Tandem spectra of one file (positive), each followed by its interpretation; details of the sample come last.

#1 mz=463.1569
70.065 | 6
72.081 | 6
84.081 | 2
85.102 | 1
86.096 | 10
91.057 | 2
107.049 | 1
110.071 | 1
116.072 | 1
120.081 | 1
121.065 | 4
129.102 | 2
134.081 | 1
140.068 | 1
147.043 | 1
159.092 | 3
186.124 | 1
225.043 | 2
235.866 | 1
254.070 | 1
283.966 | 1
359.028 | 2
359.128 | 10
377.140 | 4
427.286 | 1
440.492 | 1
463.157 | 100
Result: Low-mass fragments fit 86.096 C5H12N+, 72.081 C4H10N+, 70.065 C4H8N+. Elutes at 2.6 min.

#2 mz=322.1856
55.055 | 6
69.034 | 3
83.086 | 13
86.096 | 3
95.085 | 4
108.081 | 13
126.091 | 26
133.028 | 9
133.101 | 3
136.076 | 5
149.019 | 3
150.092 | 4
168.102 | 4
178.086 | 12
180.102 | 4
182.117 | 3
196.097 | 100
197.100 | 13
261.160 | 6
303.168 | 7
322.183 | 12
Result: Best ion formula, uncertain: C17H25N2O4+. What was isolated is the M+1 isotope of that ion. Confidence 0.61. Elutes at 2.6 min.

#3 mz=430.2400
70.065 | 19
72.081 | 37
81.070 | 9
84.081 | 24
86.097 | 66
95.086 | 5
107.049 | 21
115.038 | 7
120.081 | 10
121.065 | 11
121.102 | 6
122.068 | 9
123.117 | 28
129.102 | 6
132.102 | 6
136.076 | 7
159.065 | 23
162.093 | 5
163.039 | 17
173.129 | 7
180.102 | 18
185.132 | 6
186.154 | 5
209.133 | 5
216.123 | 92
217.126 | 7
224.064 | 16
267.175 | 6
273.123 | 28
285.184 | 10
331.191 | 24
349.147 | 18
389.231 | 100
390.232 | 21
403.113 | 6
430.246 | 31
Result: Best ion formula, uncertain: C21H36NO8+. This scan alone may not settle the call. Confidence 0.75. Elutes at 2.6 min.

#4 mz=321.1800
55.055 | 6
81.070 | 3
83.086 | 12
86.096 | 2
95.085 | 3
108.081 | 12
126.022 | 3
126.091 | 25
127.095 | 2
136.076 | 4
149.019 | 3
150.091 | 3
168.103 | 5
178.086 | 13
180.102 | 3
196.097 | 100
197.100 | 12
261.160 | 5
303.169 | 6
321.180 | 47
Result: Best ion formula, uncertain: C17H25N2O4+. Confidence 0.81. Elutes at 2.6 min.

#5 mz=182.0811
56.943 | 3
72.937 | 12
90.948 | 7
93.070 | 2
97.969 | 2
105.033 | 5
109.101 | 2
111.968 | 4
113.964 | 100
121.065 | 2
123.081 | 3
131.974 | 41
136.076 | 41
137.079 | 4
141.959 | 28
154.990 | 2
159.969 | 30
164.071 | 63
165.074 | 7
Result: Best ion formula, uncertain: C9H12NO3+. Much of the strong signal is not assigned to this ion. Elutes at 2.6 min.

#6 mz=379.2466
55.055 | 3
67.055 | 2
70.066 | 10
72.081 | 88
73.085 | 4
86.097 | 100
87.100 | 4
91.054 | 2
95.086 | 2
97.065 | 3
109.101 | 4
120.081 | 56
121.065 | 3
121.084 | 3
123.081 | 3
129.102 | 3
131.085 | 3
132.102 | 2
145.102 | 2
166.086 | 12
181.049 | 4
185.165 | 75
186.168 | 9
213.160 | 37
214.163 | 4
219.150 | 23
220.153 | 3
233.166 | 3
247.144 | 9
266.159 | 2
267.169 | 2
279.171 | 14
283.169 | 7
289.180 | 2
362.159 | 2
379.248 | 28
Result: Low-mass fragments fit 120.081 C8H10N+, 86.097 C5H12N+, 72.081 C4H10N+. Elutes at 2.6 min.

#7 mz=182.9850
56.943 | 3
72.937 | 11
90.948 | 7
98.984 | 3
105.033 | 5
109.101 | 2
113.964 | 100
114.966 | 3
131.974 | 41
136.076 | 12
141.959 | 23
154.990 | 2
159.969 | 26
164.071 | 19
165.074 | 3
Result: Likely inorganic or metal-containing ion. Confidence 0.80. Elutes at 2.6 min.

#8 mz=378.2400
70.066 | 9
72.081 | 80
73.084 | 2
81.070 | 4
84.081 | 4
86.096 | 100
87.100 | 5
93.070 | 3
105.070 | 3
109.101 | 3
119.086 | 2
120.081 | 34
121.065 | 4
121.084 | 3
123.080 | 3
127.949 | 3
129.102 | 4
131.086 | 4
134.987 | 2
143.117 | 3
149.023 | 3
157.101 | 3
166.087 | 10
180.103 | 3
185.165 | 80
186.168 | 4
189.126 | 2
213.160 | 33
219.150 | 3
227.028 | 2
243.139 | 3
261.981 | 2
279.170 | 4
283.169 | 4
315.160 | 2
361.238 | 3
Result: Tentatively Val-Ile-Phe, CCC(C)C(NC(=O)C(N)C(C)C)C(=O)NC(Cc1ccccc1)C(=O)O or a related isomer (C20H31N3O4, [M+H]+). Likely class: Polypeptides. Confidence 0.52. Elutes at 2.6 min.
Structure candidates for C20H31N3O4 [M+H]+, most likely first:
- Val-Leu-Phe, CC(C)CC(NC(=O)C(N)C(C)C)C(=O)NC(Cc1ccccc1)C(=O)O (19%)
- Val-Ile-Phe, CCC(C)C(NC(=O)C(N)C(C)C)C(=O)NC(Cc1ccccc1)C(=O)O (8%)
- none of these (73%)

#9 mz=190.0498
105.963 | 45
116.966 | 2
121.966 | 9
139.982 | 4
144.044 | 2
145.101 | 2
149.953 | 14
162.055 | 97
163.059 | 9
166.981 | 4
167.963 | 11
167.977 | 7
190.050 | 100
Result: Likely Kynurenic acid, O=C(O)c1cc(=O)c2ccccc2[nH]1 or a close isomer (C10H7NO3, [M+H]+). Confidence 0.71. Elutes at 2.6 min.
Structure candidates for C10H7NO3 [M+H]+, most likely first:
- Kynurenic acid, O=C(O)c1cc(=O)c2ccccc2[nH]1 (40%)
- none of these (60%)

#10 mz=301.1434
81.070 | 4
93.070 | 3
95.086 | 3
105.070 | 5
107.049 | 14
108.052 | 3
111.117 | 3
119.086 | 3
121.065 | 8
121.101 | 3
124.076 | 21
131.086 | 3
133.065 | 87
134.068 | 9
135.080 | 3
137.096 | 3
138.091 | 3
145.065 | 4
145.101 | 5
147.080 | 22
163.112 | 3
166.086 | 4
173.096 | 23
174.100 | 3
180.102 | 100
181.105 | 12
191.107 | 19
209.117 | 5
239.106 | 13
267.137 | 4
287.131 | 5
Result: Best ion formula, uncertain: C18H21O4+. Confidence 0.57. Elutes at 2.6 min.

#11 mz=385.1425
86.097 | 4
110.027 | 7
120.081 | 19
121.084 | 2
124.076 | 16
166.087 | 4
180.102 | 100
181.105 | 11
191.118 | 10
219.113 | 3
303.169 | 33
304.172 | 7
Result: Tentative formulas, best first: C17H25N2O6S+ (91% of fragment height). Low-mass fragments fit 120.081 C8H10N+. Elutes at 2.6 min.

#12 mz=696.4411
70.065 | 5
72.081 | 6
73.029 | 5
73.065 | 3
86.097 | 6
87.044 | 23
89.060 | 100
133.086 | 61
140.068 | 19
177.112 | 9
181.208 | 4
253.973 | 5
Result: [M+NH4]+ of C30H62O16, probably HO-PEG15-OH, OCCOCCOCCOCCOCCOCCOCCOCCOCCOCCOCCOCCOCCOCCOCCO. Confidence 0.87. Elutes at 2.7 min.
Structure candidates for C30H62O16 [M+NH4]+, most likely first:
- HO-PEG15-OH, OCCOCCOCCOCCOCCOCCOCCOCCOCCOCCOCCOCCOCCOCCOCCO (87%)
- none of these (13%)

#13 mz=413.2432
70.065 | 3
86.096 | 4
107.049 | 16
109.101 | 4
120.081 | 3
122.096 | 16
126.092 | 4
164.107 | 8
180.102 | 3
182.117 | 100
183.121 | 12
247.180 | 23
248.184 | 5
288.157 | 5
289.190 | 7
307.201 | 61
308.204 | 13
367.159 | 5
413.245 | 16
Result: Best ion formula, uncertain: C24H33N2O4+. Confidence 0.79. Elutes at 2.7 min.

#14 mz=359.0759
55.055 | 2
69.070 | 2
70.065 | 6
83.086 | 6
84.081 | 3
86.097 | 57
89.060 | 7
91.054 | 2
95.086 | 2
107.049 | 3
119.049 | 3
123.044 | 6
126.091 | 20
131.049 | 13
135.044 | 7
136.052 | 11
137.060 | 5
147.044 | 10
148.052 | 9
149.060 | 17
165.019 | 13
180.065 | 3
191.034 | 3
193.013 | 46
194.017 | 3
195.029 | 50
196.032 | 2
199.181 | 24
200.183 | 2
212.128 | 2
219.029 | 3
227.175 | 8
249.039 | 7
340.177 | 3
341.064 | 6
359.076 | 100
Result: Neutral losses: H2O to 341.064. Low-mass fragments fit 89.060 C4H9O2+, 86.097 C5H12N+, 83.086 C6H11+. Elutes at 2.7 min.

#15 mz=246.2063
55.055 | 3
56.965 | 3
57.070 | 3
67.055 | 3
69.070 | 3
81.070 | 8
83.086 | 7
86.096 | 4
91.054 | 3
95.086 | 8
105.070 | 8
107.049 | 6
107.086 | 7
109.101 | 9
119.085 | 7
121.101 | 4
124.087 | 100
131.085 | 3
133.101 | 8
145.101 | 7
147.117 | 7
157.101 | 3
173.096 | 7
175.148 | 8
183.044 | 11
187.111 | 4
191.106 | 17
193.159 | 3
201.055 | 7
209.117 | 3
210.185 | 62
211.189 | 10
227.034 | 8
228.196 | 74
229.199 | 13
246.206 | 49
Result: Ion C13H28NO3+, likely [M+H]+ of C13H27NO3; structure open. Elutes at 2.7 min.

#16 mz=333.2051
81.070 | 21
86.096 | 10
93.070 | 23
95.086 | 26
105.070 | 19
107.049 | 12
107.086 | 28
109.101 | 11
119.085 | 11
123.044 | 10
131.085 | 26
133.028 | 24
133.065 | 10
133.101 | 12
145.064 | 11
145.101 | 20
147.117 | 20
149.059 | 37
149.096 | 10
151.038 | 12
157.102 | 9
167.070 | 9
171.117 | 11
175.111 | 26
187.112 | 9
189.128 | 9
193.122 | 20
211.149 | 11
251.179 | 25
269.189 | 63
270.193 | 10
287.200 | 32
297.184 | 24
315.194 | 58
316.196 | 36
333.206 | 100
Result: Neutral losses: H2O to 315.194, 2 H2O to 297.184, CH2O2 to 287.200, CH2O2 + H2O to 269.189. Low-mass fragments fit 131.085 C10H11+, 107.086 C8H11+, 95.086 C7H11+. Elutes at 2.7 min.

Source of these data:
Organism: Rattus norvegicus
MS platform: Q Exactive
Material: feces
Data set: ONR RatStudy
Tags: Sleep Deprivation
Accession: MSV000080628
